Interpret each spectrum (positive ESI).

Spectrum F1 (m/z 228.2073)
1. 77.9121 [0.09]
2. 102.8856 [0.09]
3. 116.0718 [0.09]
4. 156.1384 [1.00] [C9H18NO+ (C3H8N2 lost)]
5. 163.9403 [0.17]
6. 183.1494 [0.95] [C10H19N2O+ (C2H7N lost)]
7. 225.9510 [0.11]
Identity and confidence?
Best ion formula, uncertain: C12H26N3O+. tR 2.9 min.

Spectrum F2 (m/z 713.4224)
1. 81.0702 [0.04] [C6H9+]
2. 84.0809 [0.24] [C5H10N+]
3. 99.0442 [0.04] [C5H7O2+]
4. 102.0912 [0.09] [C5H12NO+]
5. 123.1168 [0.27] [C9H15+]
6. 159.0654 [0.27] [C7H11O4+]
7. 166.1595 [0.05] [C11H20N+]
8. 202.1078 [0.04] [C9H16NO4+]
9. 216.1232 [1.00] [C10H18NO4+]
10. 216.1433 [0.04]
11. 285.1802 [0.04] [C14H25N2O4+]
12. 298.2000 [0.36] [C16H28NO4+]
13. 499.3014 [0.15] [C25H43N2O8+]
14. 713.4226 [0.37] [C36H61N2O12+ precursor]
What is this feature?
Best ion formula, uncertain: C36H61N2O12+. tR 2.6 min.

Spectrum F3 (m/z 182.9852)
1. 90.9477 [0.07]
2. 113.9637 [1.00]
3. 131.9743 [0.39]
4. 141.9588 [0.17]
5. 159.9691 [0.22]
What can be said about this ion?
Reads as inorganic or metal-containing ion. tR 2.2 min.

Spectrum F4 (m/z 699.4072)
1. 81.0698 [0.11] [C6H9+]
2. 84.0808 [0.33] [C5H10N+]
3. 102.0914 [0.06] [C5H12NO+]
4. 123.1165 [0.40] [C9H15+]
5. 145.0494 [0.12] [C6H9O4+]
6. 159.0650 [0.29] [C7H11O4+]
7. 166.1594 [0.07] [C11H20N+]
8. 202.1075 [0.77] [C9H16NO4+]
9. 216.1234 [1.00] [C10H18NO4+]
10. 255.1721 [0.05]
11. 284.1853 [0.53] [C15H26NO4+]
12. 285.1805 [0.09] [C14H25N2O4+]
13. 298.2002 [0.25]
14. 373.9677 [0.05]
15. 499.2968 [0.08]
16. 699.4052 [0.81] [C36H55N6O8+ precursor]
Identity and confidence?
Best ion formula, uncertain: C36H55N6O8+. Another ion of the same compound would help confirm this. tR 2.3 min.

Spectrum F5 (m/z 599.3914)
1. 84.0809 [0.39] [C5H10N+]
2. 102.0918 [0.03] [C5H12NO+]
3. 123.1168 [0.21] [C9H15+]
4. 128.1073 [0.03] [C7H14NO+]
5. 159.0656 [0.18] [C7H11O4+]
6. 166.1591 [0.08] [C11H20N+]
7. 184.1698 [0.66] [C11H22NO+]
8. 202.1068 [0.09] [C9H16NO4+]
9. 216.1232 [0.69] [C10H18NO4+]
10. 242.1395 [0.03] [C12H20NO4+]
11. 285.1808 [0.09] [C14H25N2O4+]
12. 298.2003 [0.32] [C16H28NO4+]
13. 302.1964 [0.09] [C15H28NO5+]
14. 385.2692 [0.05] [C20H37N2O5+]
15. 499.3015 [0.05] [C25H43N2O8+]
16. 599.3911 [1.00] [C31H55N2O9+ precursor]
Identity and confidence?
Best ion formula, uncertain: C31H55N2O9+. tR 2.1 min.

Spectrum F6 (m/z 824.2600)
1. 181.0374 [0.10]
2. 196.0606 [0.57] [C9H10NO4+]
3. 224.0555 [1.00] [C10H10NO5+]
4. 242.0658 [0.60] [C10H12NO6+]
Identity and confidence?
Best ion formula, uncertain: C32H46N3O22+. Another ion of the same compound would help confirm this. tR 2.1 min.

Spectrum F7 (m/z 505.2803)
1. 84.0807 [0.05] [C5H10N+]
2. 97.9627 [0.03]
3. 98.0966 [0.05] [C6H12N+]
4. 119.0492 [0.07] [C8H7O+]
5. 120.0573 [0.05]
6. 153.1022 [0.12] [C8H13N2O+]
7. 156.8381 [0.03]
8. 158.9154 [0.03]
9. 180.9610 [0.03]
10. 184.1444 [0.07] [C9H18N3O+]
11. 198.1604 [0.07] [C10H20N3O+]
12. 265.0856 [0.47] [C17H13O3+]
13. 322.7198 [0.03]
14. 348.1224 [0.04] [C21H18NO4+]
15. 417.1832 [0.06] [C25H25N2O4+ (C4H12N2 lost)]
16. 419.1971 [0.07] [C25H27N2O4+ (C4H10N2 lost)]
17. 448.2257 [0.07]
18. 450.2412 [0.06]
19. 450.4765 [0.03]
20. 462.2384 [0.34] [C27H32N3O4+ (C2H5N lost)]
21. 505.2810 [1.00] [C29H37N4O4+ precursor]
What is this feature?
Best ion formula, uncertain: C29H37N4O4+. tR 2.2 min.

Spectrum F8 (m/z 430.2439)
1. 81.0700 [0.07] [C6H9+]
2. 84.0809 [0.06] [C5H10N+ tetrahydropyridinium (piperidine type)]
3. 99.0440 [0.06] [C5H7O2+]
4. 102.0914 [0.07] [C5H12NO+]
5. 115.0390 [0.11] [C5H7O3+]
6. 123.1168 [0.23] [C9H15+]
7. 159.0652 [0.26] [C7H11O4+]
8. 216.1232 [1.00] [C10H18NO4+]
9. 242.1387 [0.04] [C12H20NO4+]
10. 430.2436 [0.33] [C21H36NO8+ precursor]
What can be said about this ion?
Likely COC(=O)CCC(=O)OCCN1C(C)(C)CC(OC(=O)CCC(=O)OC)CC1(C)C (C21H35NO8, [M+H]+). tR 2.6 min.
Ranked candidates for C21H35NO8 [M+H]+: 0.78 COC(=O)CCC(=O)OCCN1C(C)(C)CC(OC(=O)CCC(=O)OC)CC1(C)C | 0.22 other

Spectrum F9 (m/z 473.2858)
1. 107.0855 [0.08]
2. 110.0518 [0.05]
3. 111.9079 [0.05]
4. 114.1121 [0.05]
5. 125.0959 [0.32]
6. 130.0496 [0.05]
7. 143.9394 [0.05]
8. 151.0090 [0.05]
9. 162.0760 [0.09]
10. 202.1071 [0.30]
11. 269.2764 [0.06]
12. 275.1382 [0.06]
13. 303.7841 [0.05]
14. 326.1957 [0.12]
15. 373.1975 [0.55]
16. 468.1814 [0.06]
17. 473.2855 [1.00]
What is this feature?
Formula candidates: C23H41N2O8+ 0.33. By mass alone: 130.0496 C5H8NO3+, 107.0855 C8H11+. tR 2.8 min.

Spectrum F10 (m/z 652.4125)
1. 87.0441 [0.18] [C4H7O2+]
2. 89.0597 [1.00] [C4H9O2+]
3. 133.0859 [0.65] [C6H13O3+]
4. 148.8655 [0.05]
5. 177.1126 [0.17] [C8H17O4+]
6. 235.2388 [0.05]
7. 380.9710 [0.05]
Annotation?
Likely HO-PEG14-OH, OCCOCCOCCOCCOCCOCCOCCOCCOCCOCCOCCOCCOCCOCCO (C28H58O15, [M+NH4]+). tR 2.5 min.
Ranked candidates for C28H58O15 [M+NH4]+: 0.85 HO-PEG14-OH, OCCOCCOCCOCCOCCOCCOCCOCCOCCOCCOCCOCCOCCOCCO | 0.15 other

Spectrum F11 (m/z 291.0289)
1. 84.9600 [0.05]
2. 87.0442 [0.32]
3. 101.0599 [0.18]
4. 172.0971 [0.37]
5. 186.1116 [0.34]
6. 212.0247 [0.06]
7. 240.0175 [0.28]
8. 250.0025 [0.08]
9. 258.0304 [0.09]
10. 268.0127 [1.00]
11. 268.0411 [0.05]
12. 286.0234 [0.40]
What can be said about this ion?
By mass alone: 101.0599 C5H9O2+, 87.0442 C4H7O2+. tR 2.4 min.

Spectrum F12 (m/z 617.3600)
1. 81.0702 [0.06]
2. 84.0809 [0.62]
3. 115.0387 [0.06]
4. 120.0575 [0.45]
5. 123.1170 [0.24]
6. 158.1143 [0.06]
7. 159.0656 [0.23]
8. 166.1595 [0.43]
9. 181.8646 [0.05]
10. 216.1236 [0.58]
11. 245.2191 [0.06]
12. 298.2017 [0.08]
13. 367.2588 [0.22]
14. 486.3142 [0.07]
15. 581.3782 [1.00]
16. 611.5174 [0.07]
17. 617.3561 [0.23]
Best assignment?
By mass alone: 166.1595 C11H20N+, 123.1170 C9H15+, 115.0387 C5H7O3+, 84.0809 C5H10N+, 81.0702 C6H9+. Possible markers: 84.0809 (lysine or pipecolate immonium). tR 2.5 min.

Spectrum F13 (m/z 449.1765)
1. 181.0367 [0.14] [C8H7NO4+•]
2. 196.0605 [0.70] [C9H10NO4+]
3. 224.0555 [1.00] [C10H10NO5+]
4. 242.0658 [0.27] [C10H12NO6+]
Identity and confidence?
C18H29N2O11+; most likely C18H25NO11 as [M+NH4]+. No structure assigned. tR 2.1 min.

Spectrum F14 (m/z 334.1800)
1. 120.0575 [1.00] [C5H11ClN+]
2. 123.1168 [0.16] [C9H15+]
3. 334.1776 [0.17] [C16H29ClNO4+ precursor]
Annotation?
C16H29ClNO4+; most likely C16H28ClNO4 as [M+H]+. No structure assigned. tR 2.2 min.
Ranked candidates for C16H28ClNO4 [M+H]+: 0.14 CC1(C)CC(OC(=O)CCCC(=O)O)CC(C)(C)N1CCCl (in silico) | 0.86 other

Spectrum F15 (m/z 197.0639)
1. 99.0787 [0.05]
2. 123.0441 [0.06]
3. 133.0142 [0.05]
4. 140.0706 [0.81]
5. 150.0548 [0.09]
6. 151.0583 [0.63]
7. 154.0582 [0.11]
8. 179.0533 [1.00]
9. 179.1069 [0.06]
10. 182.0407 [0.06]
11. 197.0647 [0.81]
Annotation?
Ion formula C9H10NO4+; adduct and structure open. The selected precursor is its M+1 isotope peak. tR 2.1 min.

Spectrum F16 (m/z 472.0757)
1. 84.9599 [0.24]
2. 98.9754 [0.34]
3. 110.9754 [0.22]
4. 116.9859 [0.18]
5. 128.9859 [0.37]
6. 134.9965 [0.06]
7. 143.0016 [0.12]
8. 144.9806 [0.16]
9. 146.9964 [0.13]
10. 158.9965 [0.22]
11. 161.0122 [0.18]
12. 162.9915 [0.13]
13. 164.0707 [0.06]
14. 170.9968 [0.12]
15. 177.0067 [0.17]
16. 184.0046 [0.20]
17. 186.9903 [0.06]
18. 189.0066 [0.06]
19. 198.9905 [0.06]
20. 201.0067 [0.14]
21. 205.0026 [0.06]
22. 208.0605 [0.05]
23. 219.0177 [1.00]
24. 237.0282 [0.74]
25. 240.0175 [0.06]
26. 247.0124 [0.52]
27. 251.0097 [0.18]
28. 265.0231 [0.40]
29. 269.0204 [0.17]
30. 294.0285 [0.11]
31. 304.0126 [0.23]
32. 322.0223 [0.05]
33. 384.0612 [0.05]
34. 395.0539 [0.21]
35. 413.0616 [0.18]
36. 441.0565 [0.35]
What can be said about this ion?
Reads as metal adduct ion. tR 2.4 min.

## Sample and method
Source: Zea mays
Instrument: Q-Exactive
Study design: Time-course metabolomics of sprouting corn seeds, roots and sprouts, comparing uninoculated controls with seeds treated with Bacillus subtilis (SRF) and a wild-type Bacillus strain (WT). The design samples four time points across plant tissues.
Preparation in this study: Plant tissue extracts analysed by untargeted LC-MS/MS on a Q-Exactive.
Treatment: uninoculated control
Time: time point T4
Material: root
Title: Corn Time Laps II
